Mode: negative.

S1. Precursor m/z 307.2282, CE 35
strong (>30%): 307.2263 [C19H31O3- (precursor)] 207.1379 [C13H19O2- loss of C6H12O] 289.2159 [C19H29O2- loss of H2O]
medium (5-30%): 245.2264 [C18H29- loss of CH2O3] 163.1482 [C12H19- loss of C7H12O3] 199.1690 [C12H23O2- loss of C7H8O] 113.0965 [C7H13O- loss of C12H18O2]
weak (<5%): 191.1796 [C14H23- loss of C5H8O3]
Assignment: A weak lead: FA 19:3;O, C19H32O3, [M-H]-. Confidence 0.51. RT 626 s.

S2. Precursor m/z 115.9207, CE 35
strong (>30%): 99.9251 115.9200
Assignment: Reads as inorganic or metal-containing ion. This scan alone may not settle the call. Confidence 0.78. RT 633 s.

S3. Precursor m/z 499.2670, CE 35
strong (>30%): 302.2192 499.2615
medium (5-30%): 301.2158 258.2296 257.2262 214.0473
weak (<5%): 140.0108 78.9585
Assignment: Composition C25H41NO7P-; not identified further. The selected precursor is its M+1 isotope peak. RT 630 s.

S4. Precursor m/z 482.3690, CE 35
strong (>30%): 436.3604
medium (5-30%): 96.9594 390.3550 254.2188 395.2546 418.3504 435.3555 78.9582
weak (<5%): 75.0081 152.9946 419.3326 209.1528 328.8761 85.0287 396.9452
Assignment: Tentative formulas, best first: C24H52NO8- 0.35; C28H52NO3S- 0.33. Losses from the precursor: CH2O2 to 436.3604. RT 625 s.

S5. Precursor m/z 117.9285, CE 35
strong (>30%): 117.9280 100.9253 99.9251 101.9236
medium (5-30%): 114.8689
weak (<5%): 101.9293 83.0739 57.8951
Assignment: Reads as inorganic or metal-containing ion. This scan alone may not settle the call. Confidence 0.78. RT 634 s.

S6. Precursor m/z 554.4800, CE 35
strong (>30%): 508.4710 [C32H62NO3- loss of CH2O2]
medium (5-30%): 252.2321 [C16H30NO-] 280.2631 [C18H34NO-] 209.1900 [C14H25O-] 237.2211 [C16H29O-] 478.4609 [C31H60NO2- loss of C2H4O3]
weak (<5%): 460.4511 [C31H58NO- loss of C2H6O4] 226.2165 [C14H28NO-] 476.4453 263.2369 268.2270 235.2058 227.2003 254.2482
Assignment: A weak lead: Cer 32:1;O2, C32H63NO3, [M+HCOO]-. Confidence 0.54. RT 632 s.

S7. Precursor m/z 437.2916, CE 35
strong (>30%): 391.2838 [C24H39O4- loss of CH2O2]
Assignment: Composition C25H41O6-; not identified further. This scan alone may not settle the call. Confidence 0.96. RT 634 s.

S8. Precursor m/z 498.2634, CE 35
strong (>30%): 301.2159 [C20H29O2- loss of C3H13NNaO5P]
medium (5-30%): 498.2586 [C23H42NNaO7P- (precursor)] 257.2263 [C19H29-] 214.0475
weak (<5%): 203.1795 [C15H23-] 140.0110
Assignment: Probably LPE 18:2, C23H44NO7P, as [M+Na-2H]-. Another ion of the same compound would help confirm this. Confidence 0.77. RT 629 s.

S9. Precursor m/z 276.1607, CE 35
strong (>30%): 276.1591 [C16H22NO3- (precursor)]
medium (5-30%): 233.1535 [C15H21O2- loss of HNCO]
weak (<5%): 229.1585 220.1458 [C14H20O2-•] 231.1380 [C15H19O2- loss of CH3NO] 246.1614 228.1510 230.1536 [C15H20NO- loss of CH2O2] 205.1588 [C14H21O- from *c1cc(C(C)(C)C)c(O)c(C(C)(C)C)c1] 205.1226 [C13H17O2- loss of C3H5NO] 260.1281 204.1506 261.1356
Assignment: [M-H]- of C16H23NO3, probably 2,6-ditert-butyl-4-[(E)-2-nitroethenyl]phenol, CC(C)(C)c1cc(C=C[N+](=O)[O-])cc(C(C)(C)C)c1O. Class: Benzene and substituted derivatives. Confidence 0.74. RT 628 s.
Structure candidates for C16H23NO3 [M-H]-, most likely first: 2,6-ditert-butyl-4-[(E)-2-nitroethenyl]phenol, CC(C)(C)c1cc(C=C[N+](=O)[O-])cc(C(C)(C)C)c1O: 0.74; other: 0.26

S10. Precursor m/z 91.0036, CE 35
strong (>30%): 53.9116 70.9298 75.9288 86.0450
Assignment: Reads as inorganic or metal-containing ion. Confidence 0.65. RT 624 s.

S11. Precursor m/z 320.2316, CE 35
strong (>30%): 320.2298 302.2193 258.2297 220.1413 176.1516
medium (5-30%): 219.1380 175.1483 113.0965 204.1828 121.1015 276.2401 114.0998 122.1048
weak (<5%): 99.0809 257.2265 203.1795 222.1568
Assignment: Composition C20H31O3-; not identified further. The selected precursor is its M+1 isotope peak. RT 627 s.

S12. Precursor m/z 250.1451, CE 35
strong (>30%): 250.1436 [C14H20NO3- (precursor)]
weak (<5%): 235.1203 [C13H17NO3-•] 234.1123 [C13H16NO3- loss of CH4] 205.1221 [C13H17O2- loss of CH3NO]
Assignment: [M-H]- of C14H21NO3; best candidate, uncertain: 2,6-Di-tert-butyl-4-nitrophenol, CC(C)(C)c1cc([N+](=O)[O-])cc(C(C)(C)C)c1O. Confidence 0.50. RT 626 s.
Structure candidates for C14H21NO3 [M-H]-, most likely first: 2,6-Di-tert-butyl-4-nitrophenol, CC(C)(C)c1cc([N+](=O)[O-])cc(C(C)(C)C)c1O: 0.50; 2,4-di-tert-butyl-6-nitrophenol, CC(C)(C)c1cc([N+](=O)[O-])c(O)c(C(C)(C)C)c1: 0.06; other: 0.44

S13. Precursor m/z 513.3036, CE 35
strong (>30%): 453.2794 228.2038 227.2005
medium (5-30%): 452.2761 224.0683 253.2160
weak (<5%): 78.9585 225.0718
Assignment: Composition C23H47NO9P-; not identified further. The selected precursor is its M+1 isotope peak. RT 632 s.

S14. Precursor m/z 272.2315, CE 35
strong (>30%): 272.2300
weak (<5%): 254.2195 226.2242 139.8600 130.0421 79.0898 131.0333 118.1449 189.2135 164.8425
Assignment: Tentative composition C16H31O3-. The selected precursor is its M+1 isotope peak. RT 625 s.

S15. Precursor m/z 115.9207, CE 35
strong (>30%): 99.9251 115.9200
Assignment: Reads as inorganic or metal-containing ion. This scan alone may not settle the call. Confidence 0.78. RT 626 s.

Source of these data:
Organism: Homo sapiens
Instrument: Thermo Fusion Tribrid Orbitrap
Material: colon biopsy
Treatment: before FMT-AID
Clinical group: ulcerative colitis
This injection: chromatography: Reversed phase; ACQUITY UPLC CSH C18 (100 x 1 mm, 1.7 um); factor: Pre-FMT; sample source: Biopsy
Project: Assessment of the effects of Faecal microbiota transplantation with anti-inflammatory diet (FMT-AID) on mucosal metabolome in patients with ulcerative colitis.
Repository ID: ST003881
